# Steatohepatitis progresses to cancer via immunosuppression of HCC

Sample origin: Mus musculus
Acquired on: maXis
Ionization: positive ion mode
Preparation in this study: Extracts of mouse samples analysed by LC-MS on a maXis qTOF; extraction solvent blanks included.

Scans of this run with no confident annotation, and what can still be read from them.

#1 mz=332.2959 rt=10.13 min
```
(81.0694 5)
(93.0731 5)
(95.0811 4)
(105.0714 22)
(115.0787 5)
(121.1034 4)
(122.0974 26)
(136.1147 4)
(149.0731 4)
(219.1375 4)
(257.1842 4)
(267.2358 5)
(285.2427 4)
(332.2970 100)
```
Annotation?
Ion C22H38NO+, likely [M+H]+ of C22H37NO; structure open.

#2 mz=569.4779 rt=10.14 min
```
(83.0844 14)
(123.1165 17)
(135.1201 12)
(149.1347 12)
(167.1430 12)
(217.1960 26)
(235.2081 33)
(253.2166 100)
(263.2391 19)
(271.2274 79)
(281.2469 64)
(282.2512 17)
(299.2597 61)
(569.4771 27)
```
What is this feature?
Best ion formula, uncertain: C34H65O6+. Estimated probability 0.69.
Peaks:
  83.0844 C6H11+
  123.1165 C9H15+
  167.1430 C11H19O+
  217.1960 C16H25+
  253.2166 C16H29O2+
  263.2391 C18H31O+
  271.2274 C16H31O3+
  281.2469 C18H33O2+
  299.2597 C18H35O3+
  569.4771 C34H65O6+ precursor

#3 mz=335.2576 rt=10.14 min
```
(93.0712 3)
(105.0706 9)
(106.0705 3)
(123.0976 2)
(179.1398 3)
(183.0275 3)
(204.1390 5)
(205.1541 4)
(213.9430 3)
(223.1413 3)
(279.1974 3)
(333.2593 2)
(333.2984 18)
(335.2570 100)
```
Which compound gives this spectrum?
Best ion formula, uncertain: C21H35O3+.

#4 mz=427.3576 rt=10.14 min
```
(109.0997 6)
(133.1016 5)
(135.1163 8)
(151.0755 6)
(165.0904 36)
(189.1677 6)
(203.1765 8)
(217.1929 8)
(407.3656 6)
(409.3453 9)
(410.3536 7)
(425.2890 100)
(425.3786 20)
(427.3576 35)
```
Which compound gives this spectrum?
Best ion formula, uncertain: C29H47O2+. Some main peaks are unassigned, so the spectrum may be mixed.

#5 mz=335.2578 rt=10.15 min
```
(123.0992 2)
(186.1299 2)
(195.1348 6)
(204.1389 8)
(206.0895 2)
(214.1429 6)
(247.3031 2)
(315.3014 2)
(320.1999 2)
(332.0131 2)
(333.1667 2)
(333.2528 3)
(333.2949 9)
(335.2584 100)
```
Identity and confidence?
Unassigned.

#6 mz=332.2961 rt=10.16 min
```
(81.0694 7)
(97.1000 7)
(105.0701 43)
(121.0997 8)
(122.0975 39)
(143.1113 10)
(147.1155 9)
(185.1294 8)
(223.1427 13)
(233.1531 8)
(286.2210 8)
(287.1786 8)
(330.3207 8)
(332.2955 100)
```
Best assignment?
Tentatively phenylethylamide 331, CCCCCCCCCCCCCC(=O)NCCc1ccccc1 or a related isomer (C22H37NO, [M+H]+).

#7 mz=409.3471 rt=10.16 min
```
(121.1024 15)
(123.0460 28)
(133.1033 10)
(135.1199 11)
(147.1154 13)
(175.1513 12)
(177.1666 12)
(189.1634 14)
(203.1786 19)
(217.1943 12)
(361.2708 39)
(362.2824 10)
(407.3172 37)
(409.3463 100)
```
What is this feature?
Best ion formula, uncertain: C29H45O+. A better scan would help confirm this.

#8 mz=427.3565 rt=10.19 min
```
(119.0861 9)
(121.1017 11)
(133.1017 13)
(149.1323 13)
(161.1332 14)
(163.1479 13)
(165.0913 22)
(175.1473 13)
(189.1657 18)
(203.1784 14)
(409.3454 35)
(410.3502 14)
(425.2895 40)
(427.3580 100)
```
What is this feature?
Ion C29H47O2+, likely [M+H]+ of C29H46O2; structure open. Estimated probability 0.77.
Peaks:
  119.0861 C9H11+
  121.1017 C9H13+
  133.1017 C10H13+
  149.1323 C11H17+
  161.1332 C12H17+
  163.1479 C12H19+
  165.0913 C10H13O2+
  175.1473 C13H19+
  203.1784 C15H23+
  409.3454 C29H45O+ (H2O lost)
  427.3580 C29H47O2+ precursor
